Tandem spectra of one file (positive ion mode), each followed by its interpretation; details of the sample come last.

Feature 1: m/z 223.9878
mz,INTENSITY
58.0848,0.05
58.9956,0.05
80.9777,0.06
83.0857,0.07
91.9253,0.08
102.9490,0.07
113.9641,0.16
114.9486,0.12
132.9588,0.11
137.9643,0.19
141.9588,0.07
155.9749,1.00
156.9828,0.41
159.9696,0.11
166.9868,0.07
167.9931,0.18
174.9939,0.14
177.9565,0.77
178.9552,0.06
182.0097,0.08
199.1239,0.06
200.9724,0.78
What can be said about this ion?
Reads as inorganic or metal-containing ion. Estimated probability 0.80. Retention time: 2.3 min.

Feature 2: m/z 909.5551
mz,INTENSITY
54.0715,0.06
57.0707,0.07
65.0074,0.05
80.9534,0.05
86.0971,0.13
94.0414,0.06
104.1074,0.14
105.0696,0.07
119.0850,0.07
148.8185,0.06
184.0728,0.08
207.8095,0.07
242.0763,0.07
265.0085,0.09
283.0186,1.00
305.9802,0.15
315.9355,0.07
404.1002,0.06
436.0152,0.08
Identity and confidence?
Fragments with one fitting formula: 104.1074 C5H14NO+, 86.0971 C5H12N+. Retention time: 2.4 min.

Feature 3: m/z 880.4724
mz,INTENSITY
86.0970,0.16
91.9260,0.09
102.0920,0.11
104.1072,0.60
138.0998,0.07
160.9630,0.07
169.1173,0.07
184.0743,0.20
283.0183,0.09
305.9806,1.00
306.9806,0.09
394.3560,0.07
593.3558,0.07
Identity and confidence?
Fragments with one fitting formula: 104.1072 C5H14NO+, 102.0920 C5H12NO+, 86.0970 C5H12N+. Possible markers: 104.1072 (choline). Retention time: 2.5 min.

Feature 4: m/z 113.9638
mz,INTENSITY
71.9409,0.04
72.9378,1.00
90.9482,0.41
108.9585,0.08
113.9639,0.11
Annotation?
Likely iron adduct ion: FeC2H4NO+. Estimated probability 0.97. Retention time: 2.5 min.

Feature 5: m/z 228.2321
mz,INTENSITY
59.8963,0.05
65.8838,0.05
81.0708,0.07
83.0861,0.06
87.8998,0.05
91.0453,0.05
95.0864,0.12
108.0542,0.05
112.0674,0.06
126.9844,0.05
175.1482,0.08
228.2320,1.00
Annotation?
Ion formula probably C14H30NO+. Retention time: 2.7 min.

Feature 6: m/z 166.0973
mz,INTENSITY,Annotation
83.0610,0.08,C4H7N2+
84.0449,0.05,C4H6NO+
124.0871,1.00,C6H10N3+
125.0715,0.04,C6H9N2O+
125.0824,0.32,
125.0906,0.09,
148.0869,0.05,C8H10N3+
166.0975,0.23,C8H12N3O+ precursor
Which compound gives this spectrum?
C8H12N3O+; most likely C8H11N3O as [M+H]+. No structure assigned. Estimated probability 0.89. Retention time: 2.7 min.
Ranked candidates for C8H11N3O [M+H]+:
  N-(2,5-dimethylpyrimidin-4-yl)acetamide, CC(=O)Nc1nc(C)ncc1C (in silico), p=0.09
  CC(=O)Nc1cnc(C)nc1C (in silico), p=0.04
  CC(=O)Nc1nc(C)cnc1C (in silico), p=0.04
  none of these, p=0.83

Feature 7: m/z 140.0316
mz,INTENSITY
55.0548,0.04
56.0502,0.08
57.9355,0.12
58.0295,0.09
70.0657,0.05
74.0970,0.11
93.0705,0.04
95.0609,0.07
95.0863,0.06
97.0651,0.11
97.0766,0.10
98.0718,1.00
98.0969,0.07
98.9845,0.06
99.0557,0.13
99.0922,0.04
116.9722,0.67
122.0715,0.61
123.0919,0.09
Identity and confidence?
No confident match or formula. Retention time: 2.8 min.

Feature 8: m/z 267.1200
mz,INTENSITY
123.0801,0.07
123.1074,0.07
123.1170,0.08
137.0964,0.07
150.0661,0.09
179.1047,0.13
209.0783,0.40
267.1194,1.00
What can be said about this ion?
Fragments with one fitting formula: 137.0964 C9H13O+, 123.1170 C9H15+. Retention time: 2.8 min.

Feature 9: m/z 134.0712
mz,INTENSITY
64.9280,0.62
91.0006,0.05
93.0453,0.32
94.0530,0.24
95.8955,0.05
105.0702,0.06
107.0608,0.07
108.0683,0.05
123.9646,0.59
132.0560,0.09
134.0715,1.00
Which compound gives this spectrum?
Ion formula probably C7H8N3+. May be an in-source fragment. Retention time: 2.8 min.

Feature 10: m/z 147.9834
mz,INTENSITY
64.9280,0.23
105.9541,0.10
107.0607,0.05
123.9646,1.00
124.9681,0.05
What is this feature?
Reads as inorganic or metal-containing ion. Estimated probability 0.80. Retention time: 3.1 min.

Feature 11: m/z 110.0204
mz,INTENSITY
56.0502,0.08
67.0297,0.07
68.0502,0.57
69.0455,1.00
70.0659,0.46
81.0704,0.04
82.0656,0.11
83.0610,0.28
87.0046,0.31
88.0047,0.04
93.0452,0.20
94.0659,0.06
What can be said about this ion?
No annotation. Retention time: 3.1 min.

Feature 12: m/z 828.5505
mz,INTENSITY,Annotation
63.9706,0.06,
71.0736,0.08,
79.0549,0.07,C6H7+
81.0707,0.06,C6H9+
86.0969,0.73,C5H12N+
91.0546,0.09,C7H7+
95.0865,0.06,C7H11+
128.0947,0.06,
131.0865,0.07,C10H11+
137.9722,0.06,
146.9818,1.00,C2H5NaO4P+
186.9055,0.06,
198.1261,0.06,
200.1357,0.05,
280.8645,0.06,
361.3006,0.06,
536.4595,0.06,
645.4855,0.32,C34H71NaO7P+
713.5815,0.07,
What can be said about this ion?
C46H80NNaO8P+; most likely C46H80NO8P as [M+Na]+. No structure assigned. Likely class: Glycerophospholipids. Estimated probability 0.83. Retention time: 3.1 min.

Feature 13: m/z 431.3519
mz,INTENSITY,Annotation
57.0706,0.20,C4H9+
71.0862,0.16,C5H11+
81.0705,0.13,C6H9+
83.0859,0.08,C6H11+
85.1016,0.09,C6H13+
90.9771,0.19,
95.0861,0.10,C7H11+
97.1016,0.10,C7H13+
109.1013,0.06,C8H13+
110.0493,0.06,
123.0416,0.07,
137.0593,0.08,C8H9O2+
151.0752,0.29,C9H11O2+
158.9641,0.19,
165.0547,0.13,C9H9O3+
165.0906,0.09,C10H13O2+
167.0702,1.00,C9H11O3+
176.9908,0.05,
177.0907,0.08,C11H13O2+
179.0710,0.09,C10H11O3+
185.0971,0.07,C13H13O+
189.0906,0.08,
193.0859,0.16,C11H13O3+
203.1074,0.10,C13H15O2+
207.1017,0.17,C12H15O3+
226.9514,0.15,
235.1326,0.06,
431.3510,0.32,C28H47O3+ precursor
What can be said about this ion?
Ion formula probably C28H47O3+. Estimated probability 0.68. Retention time: 3.2 min.
Ranked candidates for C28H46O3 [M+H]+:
  CC(=CCC1=C(O)C(C)=C(C)C(=O)C1=O)CCCC(C)CCCC(C)CCCC(C)C, p=0.15
  CC1=C(C)C2=C(CCC(C)(CCCC(C)CCCC(C)CCCC(C)C)O2)C(=O)C1=O, p=0.15
  COC1=C(CC=C(C)CCCC(C)CCCC(C)CCCC(C)C)C(=O)C(C)=CC1=O, p=0.04
  none of these, p=0.66

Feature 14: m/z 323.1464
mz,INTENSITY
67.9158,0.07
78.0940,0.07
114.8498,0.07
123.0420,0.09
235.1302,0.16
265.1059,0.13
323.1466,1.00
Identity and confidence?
Ion formula probably C15H24NaO6+. Retention time: 3.3 min.

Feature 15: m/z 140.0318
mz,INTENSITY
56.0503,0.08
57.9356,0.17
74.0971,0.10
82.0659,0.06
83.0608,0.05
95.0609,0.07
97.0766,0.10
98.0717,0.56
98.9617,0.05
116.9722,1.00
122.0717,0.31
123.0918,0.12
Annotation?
No confident match or formula. Retention time: 3.3 min.

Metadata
Instrument: Q Exactive
Run type: blank
Method: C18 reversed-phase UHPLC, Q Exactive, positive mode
Dataset: Lab Serum Samples - No Phree Kit 020520
